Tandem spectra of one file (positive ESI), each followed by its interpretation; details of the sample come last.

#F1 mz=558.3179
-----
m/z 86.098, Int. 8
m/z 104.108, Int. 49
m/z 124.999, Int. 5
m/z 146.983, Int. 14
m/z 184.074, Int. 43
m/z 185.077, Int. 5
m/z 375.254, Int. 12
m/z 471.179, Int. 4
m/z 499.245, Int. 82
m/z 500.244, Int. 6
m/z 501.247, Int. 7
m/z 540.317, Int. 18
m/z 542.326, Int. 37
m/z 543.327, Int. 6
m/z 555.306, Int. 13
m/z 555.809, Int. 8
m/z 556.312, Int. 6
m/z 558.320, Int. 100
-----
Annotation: Probably PC 18:1, C26H50NO8P, as [M+Na]+. Confidence 0.81. RT 5.6 min.
Peak formulas, by exact mass: 86.098 C5H12N+; 104.108 C5H14NO+; 146.983 C2H5NaO4P+; 499.245 C23H41NaO8P+ (C3H9N lost); 500.244 C22H40NNaO8P+ (C4H10 lost); 558.320 C26H50NNaO8P+ precursor

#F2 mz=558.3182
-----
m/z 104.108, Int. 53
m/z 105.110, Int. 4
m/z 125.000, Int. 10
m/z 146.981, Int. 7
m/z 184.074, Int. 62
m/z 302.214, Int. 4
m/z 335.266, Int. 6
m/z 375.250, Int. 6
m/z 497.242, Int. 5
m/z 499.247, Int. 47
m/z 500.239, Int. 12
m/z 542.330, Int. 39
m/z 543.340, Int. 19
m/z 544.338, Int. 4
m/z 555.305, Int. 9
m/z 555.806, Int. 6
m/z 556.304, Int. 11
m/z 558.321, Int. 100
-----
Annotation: Best ion formula, uncertain: C26H50NNaO8P+. Likely class: Glycerophospholipids. Confidence 0.83. RT 5.6 min.
Peak formulas, by exact mass: 104.108 C5H14NO+; 302.214 C19H28NO2+; 375.250 C21H36NaO4+; 499.247 C23H41NaO8P+ (C3H9N lost); 500.239 C22H40NNaO8P+ (C4H10 lost); 558.321 C26H50NNaO8P+ precursor

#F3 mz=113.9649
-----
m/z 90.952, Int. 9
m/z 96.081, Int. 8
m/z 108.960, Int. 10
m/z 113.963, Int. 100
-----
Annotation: Reads as inorganic or metal-containing ion. A better scan would help confirm this. Confidence 0.76. RT 5.6 min.

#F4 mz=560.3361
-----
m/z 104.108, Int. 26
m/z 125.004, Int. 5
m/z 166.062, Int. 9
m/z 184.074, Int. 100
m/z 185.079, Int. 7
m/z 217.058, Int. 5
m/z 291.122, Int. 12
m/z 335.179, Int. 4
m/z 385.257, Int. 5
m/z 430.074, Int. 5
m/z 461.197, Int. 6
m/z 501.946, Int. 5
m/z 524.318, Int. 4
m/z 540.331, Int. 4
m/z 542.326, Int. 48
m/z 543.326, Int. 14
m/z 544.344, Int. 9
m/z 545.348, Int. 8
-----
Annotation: Probably LPC 20:4;O, C28H50NO8P, as [M+H]+. Confidence 0.77. RT 5.7 min.
Peak formulas, by exact mass: 104.108 C5H14NO+; 184.074 C5H15NO4P+; 524.318 C28H47NO6P+ (2 H2O lost); 542.326 C28H49NO7P+ (H2O lost)

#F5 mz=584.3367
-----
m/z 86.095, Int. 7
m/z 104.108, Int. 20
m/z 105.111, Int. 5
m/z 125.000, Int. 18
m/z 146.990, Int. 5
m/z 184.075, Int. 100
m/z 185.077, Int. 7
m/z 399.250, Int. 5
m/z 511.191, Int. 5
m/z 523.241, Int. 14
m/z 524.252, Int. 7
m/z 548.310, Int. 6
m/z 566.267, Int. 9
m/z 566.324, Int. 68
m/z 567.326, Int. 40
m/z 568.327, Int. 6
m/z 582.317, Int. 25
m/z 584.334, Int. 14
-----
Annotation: C30H51NO8P+; most likely C30H50NO8P as [M+H]+. No structure assigned. Likely class: Glycerophospholipids. Confidence 0.90. RT 5.6 min.
Peak formulas, by exact mass: 104.108 C5H14NO+; 125.000 C2H6O4P+; 184.075 C5H15NO4P+; 399.250 C18H40O7P+; 566.324 C30H49NO7P+ (H2O lost); 584.334 C30H51NO8P+ precursor

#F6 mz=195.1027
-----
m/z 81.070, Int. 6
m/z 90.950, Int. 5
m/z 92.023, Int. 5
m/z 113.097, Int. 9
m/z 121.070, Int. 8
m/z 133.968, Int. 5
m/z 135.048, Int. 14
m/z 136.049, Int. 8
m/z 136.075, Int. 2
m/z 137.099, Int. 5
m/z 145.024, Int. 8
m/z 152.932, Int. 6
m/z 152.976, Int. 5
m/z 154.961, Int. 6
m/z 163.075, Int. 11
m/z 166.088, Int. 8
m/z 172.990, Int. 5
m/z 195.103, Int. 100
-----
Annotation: Best ion formula, uncertain: C11H15O3+. May be an in-source fragment. RT 5.6 min.

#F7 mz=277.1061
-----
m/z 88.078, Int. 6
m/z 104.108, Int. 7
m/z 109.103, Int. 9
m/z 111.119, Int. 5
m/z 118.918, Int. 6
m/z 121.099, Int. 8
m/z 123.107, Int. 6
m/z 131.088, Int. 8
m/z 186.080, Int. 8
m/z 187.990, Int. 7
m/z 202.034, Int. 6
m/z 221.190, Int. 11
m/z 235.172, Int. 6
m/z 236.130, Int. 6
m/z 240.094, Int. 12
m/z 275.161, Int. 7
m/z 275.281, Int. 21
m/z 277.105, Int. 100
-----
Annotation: Best ion formula, uncertain: C13H18NaO5+. This ion alone may not settle the call. RT 5.6 min.

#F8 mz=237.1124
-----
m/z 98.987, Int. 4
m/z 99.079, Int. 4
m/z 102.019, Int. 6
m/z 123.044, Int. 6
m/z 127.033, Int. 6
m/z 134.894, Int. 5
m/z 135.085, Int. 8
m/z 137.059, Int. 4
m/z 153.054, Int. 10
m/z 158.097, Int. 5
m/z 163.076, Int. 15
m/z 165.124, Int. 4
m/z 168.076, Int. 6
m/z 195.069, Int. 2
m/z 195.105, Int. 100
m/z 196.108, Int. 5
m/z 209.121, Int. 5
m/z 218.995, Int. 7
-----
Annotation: Best ion formula, uncertain: C13H17O4+. The call may need more than this one scan. Much of the strong signal is not assigned to this ion. RT 5.6 min.

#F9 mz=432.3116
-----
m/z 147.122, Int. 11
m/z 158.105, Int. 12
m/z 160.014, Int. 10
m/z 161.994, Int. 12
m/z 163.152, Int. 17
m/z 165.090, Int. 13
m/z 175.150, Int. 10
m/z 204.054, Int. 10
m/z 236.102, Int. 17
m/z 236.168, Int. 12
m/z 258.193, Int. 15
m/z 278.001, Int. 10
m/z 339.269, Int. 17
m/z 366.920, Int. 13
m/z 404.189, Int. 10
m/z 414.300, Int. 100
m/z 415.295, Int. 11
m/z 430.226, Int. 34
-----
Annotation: Best ion formula, uncertain: C26H42NO4+. RT 5.5 min.

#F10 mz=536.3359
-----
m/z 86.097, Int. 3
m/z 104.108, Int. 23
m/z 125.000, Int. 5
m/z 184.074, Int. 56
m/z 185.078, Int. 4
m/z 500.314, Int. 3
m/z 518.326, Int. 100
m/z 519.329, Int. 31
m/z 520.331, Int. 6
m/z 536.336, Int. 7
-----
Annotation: C26H51NO8P+; most likely C26H50NO8P as [M+H]+. No structure assigned. Confidence 0.81. RT 5.5 min.
Peak formulas, by exact mass: 104.108 C5H14NO+; 125.000 C2H6O4P+; 184.074 C5H15NO4P+; 518.326 C26H49NO7P+ (H2O lost); 536.336 C26H51NO8P+ precursor

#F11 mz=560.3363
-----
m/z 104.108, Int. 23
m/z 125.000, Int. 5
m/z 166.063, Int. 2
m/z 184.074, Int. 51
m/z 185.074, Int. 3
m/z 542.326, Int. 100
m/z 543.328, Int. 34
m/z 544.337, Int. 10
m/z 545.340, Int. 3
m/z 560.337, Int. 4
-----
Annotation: Probably LPC 20:4;O, C28H50NO8P, as [M+H]+. Confidence 0.81. RT 5.6 min.
Peak formulas, by exact mass: 104.108 C5H14NO+; 125.000 C2H6O4P+; 184.074 C5H15NO4P+; 542.326 C28H49NO7P+ (H2O lost); 560.337 C28H51NO8P+ precursor

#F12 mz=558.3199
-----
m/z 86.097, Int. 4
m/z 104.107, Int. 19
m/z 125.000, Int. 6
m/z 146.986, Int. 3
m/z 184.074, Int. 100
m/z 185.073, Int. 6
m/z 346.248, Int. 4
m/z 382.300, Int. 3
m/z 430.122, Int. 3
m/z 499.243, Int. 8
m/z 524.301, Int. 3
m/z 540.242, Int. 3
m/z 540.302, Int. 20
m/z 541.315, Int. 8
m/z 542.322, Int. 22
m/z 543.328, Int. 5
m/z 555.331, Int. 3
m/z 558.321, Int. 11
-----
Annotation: Best ion formula, uncertain: C26H50NNaO8P+. Confidence 0.53. RT 5.5 min.
Peak formulas, by exact mass: 86.097 C5H12N+; 104.107 C5H14NO+; 346.248 C16H38NNaO3P+; 499.243 C23H41NaO8P+ (C3H9N lost); 558.321 C26H50NNaO8P+ precursor

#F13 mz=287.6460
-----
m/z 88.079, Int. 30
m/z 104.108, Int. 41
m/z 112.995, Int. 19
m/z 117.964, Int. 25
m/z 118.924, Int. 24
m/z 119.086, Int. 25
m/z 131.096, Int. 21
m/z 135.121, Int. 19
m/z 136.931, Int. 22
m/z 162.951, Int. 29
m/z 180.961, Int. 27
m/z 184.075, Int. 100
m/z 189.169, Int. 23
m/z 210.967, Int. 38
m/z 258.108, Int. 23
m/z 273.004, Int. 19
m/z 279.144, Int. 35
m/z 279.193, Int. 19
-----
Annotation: No confident match or formula. RT 5.5 min.

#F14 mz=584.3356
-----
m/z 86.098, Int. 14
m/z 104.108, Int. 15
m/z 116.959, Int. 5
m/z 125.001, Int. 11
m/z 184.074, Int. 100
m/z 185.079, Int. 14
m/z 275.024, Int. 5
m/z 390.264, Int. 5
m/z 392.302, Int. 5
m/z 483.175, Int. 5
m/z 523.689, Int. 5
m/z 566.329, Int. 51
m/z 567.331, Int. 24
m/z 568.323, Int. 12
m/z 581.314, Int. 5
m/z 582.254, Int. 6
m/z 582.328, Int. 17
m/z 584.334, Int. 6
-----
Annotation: C30H51NO8P+; most likely C30H50NO8P as [M+H]+. No structure assigned. Likely class: Glycerophospholipids. Confidence 0.87. RT 5.5 min.
Peak formulas, by exact mass: 86.098 C5H12N+; 104.108 C5H14NO+; 125.001 C2H6O4P+; 184.074 C5H15NO4P+; 390.264 C23H36NO4+; 566.329 C30H49NO7P+ (H2O lost)

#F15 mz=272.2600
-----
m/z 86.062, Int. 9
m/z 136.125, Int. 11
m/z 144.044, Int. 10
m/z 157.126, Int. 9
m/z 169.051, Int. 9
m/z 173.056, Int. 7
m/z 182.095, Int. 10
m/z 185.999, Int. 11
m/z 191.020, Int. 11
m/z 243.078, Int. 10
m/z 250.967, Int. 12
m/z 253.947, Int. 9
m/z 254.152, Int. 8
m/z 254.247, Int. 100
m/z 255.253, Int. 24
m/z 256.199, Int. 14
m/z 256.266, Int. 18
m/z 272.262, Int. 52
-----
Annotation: Ion formula C16H34NO2+; adduct and structure open. RT 5.5 min.

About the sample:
Sample origin: Homo sapiens
MS platform: maXis 4G
Preparation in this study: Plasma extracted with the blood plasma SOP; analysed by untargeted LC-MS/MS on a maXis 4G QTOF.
Clinical group: healthy
Material: blood plasma
Data set: Nobel twin study blood plasma
Repository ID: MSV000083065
